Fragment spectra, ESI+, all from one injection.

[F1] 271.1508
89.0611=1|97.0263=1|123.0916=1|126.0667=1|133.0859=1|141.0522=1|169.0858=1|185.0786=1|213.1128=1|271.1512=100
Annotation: Tentative composition C21H19+. May be an in-source fragment. Retention 203 s.

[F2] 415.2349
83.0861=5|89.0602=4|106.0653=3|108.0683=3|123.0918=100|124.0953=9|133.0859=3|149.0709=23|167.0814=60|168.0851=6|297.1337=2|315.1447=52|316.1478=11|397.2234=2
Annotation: Tentative composition C22H31N4O4+. Estimated probability 0.78. Retention 203 s.
Assigned peaks: m/z 83.0861 C6H11+ | m/z 123.0918 C7H11N2+ | m/z 149.0709 C8H9N2O+ | m/z 167.0814 C8H11N2O2+ | m/z 315.1447 C16H19N4O3+

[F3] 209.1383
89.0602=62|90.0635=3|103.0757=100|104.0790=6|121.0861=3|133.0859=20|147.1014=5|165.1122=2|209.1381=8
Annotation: [M+H]+ of C9H20O5; a weak lead is COCCOCCOCCOCCO or something close to it. Class: Organooxygen compounds. Estimated probability 0.53. Retention 202 s.
Assigned peaks: m/z 89.0602 C4H9O2+ | m/z 103.0757 C5H11O2+ | m/z 133.0859 C6H13O3+ (loss of C3H8O2) | m/z 147.1014 C7H15O3+ (loss of C2H6O2) | m/z 209.1381 precursor
Chance of each structure for C9H20O5 [M+H]+: 0.50 COCCOCCOCCOCCO | 0.50 something else

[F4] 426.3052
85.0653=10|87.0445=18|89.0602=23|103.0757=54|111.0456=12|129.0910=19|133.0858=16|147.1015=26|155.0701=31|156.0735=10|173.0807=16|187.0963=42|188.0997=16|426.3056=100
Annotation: Fragments with one fitting formula: 89.0602 C4H9O2+, 87.0445 C4H7O2+. No formula scored well. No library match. Retention 194 s.

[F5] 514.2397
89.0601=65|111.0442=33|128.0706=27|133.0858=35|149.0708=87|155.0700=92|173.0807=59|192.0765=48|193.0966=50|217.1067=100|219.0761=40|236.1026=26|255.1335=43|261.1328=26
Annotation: Ion C23H36N3O10+, likely [M+H]+ of C23H35N3O10; structure open. Estimated probability 0.90. Retention 198 s.
Assigned peaks: m/z 89.0601 C4H9O2+ | m/z 111.0442 C6H7O2+ | m/z 128.0706 C6H10NO2+ | m/z 133.0858 C6H13O3+ | m/z 149.0708 C8H9N2O+ | m/z 192.0765 C9H10N3O2+ | m/z 193.0966 C10H13N2O2+ | m/z 217.1067 C10H17O5+ | m/z 219.0761 C11H11N2O3+ | m/z 236.1026 C11H14N3O3+ | m/z 255.1335 C12H19N2O4+ | m/z 261.1328 C12H21O6+

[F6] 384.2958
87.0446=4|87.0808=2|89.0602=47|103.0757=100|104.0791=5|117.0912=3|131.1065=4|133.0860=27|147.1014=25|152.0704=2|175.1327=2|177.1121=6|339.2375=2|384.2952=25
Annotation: Ion C18H42NO7+, likely [M+NH4]+ of C18H38O7; structure open. Class: Organooxygen compounds. Estimated probability 0.88. Retention 201 s.
Assigned peaks: m/z 87.0446 C4H7O2+ | m/z 89.0602 C4H9O2+ | m/z 103.0757 C5H11O2+ | m/z 131.1065 C7H15O2+ | m/z 133.0860 C6H13O3+ | m/z 147.1014 C7H15O3+ | m/z 177.1121 C8H17O4+ | m/z 384.2952 precursor
Chance of each structure for C18H38O7 [M+NH4]+: 0.18 CCCCCOCCOCCOCCOCCOCCOCCOC | 0.14 CCC(C)COCCOCCOCCOCCOCCOCCOC | 0.06 CC(C)OCCOCCOCCOCCOCCOCCOC(C)C | 0.05 COCCOCCOCCOCCOCCOCCOCCC(C)C | 0.57 something else

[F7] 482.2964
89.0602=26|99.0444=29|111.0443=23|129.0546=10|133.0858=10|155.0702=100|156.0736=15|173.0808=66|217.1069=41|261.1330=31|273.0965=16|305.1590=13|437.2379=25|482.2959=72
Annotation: Tentative composition C22H44NO10+. Estimated probability 0.60. Retention 202 s.
Assigned peaks: m/z 89.0602 C4H9O2+ | m/z 99.0444 C5H7O2+ | m/z 111.0443 C6H7O2+ | m/z 129.0546 C6H9O3+ | m/z 133.0858 C6H13O3+ | m/z 217.1069 C10H17O5+ | m/z 261.1330 C12H21O6+ | m/z 305.1590 C14H25O7+ | m/z 437.2379 C20H37O10+ (loss of C2H7N) | m/z 482.2959 precursor

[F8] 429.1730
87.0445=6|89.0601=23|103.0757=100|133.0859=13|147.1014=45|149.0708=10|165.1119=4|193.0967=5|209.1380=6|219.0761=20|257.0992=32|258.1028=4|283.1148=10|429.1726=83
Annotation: Ion C18H30NaO10+, likely [M+Na]+ of C18H30O10; structure open. Class: Carboxylic acids and derivatives. This scan alone may not settle the call. Estimated probability 0.92. Retention 199 s.
Assigned peaks: m/z 87.0445 C4H7O2+ | m/z 89.0601 C4H9O2+ | m/z 103.0757 C5H11O2+ | m/z 133.0859 C6H13O3+ | m/z 147.1014 C7H15O3+ | m/z 165.1119 C7H17O4+ | m/z 209.1380 C9H21O5+ | m/z 257.0992 C10H18NaO6+ | m/z 283.1148 C12H20NaO6+ | m/z 429.1726 precursor
Chance of each structure for C18H30O10 [M+Na]+: 0.34 O=C(O)CCCCC(=O)OCCOCCOCCOC(=O)CCCCC(=O)O | 0.66 something else

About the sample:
Source: Homo sapiens
Instrument: Q Exactive
Preparation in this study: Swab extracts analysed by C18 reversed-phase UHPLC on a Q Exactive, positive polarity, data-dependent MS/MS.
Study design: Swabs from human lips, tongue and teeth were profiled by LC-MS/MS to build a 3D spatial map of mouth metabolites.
Material: mouth swab
Method: C18 RP-UHPLC, Q Exactive, positive mode
Data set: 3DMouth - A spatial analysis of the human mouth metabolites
